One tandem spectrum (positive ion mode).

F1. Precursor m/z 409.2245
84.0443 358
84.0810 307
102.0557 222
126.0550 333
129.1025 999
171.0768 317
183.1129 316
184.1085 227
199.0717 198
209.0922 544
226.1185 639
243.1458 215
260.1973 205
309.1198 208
Ranked ion formulas (unconfirmed): C23H29N4O3+ 0.12. Fragments with one fitting formula: 102.0557 C4H8NO2+, 84.0810 C5H10N+, 84.0443 C4H6NO+. It comes off at 3.2 min.

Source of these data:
Species: Kyphosus
Instrument: maXis
Sample metadata: method: polar C18, ESI positive, DDA, maXis HD; material: gut digesta; extract: 50% MeOH/H2O; gut section: stomach
Title: Fishgut Samples from Kona June 2019
Repository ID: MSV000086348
